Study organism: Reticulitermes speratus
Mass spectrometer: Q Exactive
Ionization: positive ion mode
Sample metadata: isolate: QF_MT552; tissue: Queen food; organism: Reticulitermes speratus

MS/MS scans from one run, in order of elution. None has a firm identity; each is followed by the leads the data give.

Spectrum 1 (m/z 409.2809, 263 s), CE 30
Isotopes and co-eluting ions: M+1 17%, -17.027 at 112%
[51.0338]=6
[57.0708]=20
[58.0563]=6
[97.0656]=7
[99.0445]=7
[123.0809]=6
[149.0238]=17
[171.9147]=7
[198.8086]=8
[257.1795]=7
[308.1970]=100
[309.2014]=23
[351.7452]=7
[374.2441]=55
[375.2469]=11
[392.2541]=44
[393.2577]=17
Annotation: Ion formula probably C21H37N4O4+. (p = 0.57).
Peak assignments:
374.2441 C21H32N3O3+ loss of H2O + NH3
308.1970 C16H26N3O3+ loss of C5H11NO
149.0238 C8H5O3+
123.0809 C8H11O+
99.0445 C5H7O2+
97.0656 C6H9O+
57.0708 C4H9+

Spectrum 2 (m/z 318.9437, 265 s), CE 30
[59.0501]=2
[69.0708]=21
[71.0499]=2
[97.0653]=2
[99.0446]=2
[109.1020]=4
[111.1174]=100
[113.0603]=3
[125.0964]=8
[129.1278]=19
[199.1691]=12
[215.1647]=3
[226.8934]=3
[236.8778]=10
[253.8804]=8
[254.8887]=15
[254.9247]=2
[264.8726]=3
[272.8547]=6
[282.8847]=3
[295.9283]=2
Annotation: Not annotated. The spectrum may be mixed.

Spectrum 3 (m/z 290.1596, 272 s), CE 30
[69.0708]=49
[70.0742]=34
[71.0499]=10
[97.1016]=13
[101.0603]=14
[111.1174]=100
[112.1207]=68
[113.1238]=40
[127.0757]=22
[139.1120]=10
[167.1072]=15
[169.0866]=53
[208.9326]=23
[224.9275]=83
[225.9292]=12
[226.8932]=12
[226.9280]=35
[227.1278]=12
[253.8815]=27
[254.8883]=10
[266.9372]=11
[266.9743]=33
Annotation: Ion formula probably C13H24NO6+. This spectrum alone may not be enough to confirm it. Some main peaks are unassigned, so the spectrum may be mixed. The spectrum may be mixed.

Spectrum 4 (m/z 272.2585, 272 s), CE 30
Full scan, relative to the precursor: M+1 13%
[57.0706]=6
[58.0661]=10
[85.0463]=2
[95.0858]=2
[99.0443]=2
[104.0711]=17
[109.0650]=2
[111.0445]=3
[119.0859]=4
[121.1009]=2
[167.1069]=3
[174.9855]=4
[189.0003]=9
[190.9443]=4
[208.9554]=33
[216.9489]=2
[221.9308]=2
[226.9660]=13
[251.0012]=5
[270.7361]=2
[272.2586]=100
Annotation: Ion formula probably C16H34NO2+.

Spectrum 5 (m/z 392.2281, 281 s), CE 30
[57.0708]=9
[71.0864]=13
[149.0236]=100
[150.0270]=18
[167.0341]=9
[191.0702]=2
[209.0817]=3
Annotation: Ion formula probably C18H34NO8+. This spectrum alone may not be enough to confirm it. (p = 0.73) The spectrum may be mixed.
Peak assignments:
167.0341 C8H7O4+
149.0236 C8H5O3+
71.0864 C5H11+
57.0708 C4H9+

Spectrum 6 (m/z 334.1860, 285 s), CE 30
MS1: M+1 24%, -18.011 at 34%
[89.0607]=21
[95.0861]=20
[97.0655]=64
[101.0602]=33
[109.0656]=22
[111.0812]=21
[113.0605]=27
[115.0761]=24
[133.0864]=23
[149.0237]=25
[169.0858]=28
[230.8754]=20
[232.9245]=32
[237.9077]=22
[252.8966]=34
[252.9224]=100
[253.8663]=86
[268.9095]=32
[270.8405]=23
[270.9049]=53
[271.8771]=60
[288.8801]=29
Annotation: No annotation.

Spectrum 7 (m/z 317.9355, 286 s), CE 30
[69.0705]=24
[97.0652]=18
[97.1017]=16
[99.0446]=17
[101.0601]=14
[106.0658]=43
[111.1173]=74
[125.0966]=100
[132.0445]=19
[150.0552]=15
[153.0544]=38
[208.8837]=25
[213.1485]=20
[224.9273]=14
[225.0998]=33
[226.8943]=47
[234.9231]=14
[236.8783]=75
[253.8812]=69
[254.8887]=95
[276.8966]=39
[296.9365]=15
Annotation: Not annotated. The spectrum may be mixed.

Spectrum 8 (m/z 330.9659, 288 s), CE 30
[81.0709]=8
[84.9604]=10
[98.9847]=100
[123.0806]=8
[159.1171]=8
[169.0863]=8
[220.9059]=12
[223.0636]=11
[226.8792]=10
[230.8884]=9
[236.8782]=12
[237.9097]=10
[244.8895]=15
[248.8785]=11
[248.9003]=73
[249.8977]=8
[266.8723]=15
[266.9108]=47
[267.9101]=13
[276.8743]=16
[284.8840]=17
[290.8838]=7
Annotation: Likely inorganic or metal-containing ion. (p = 0.80)
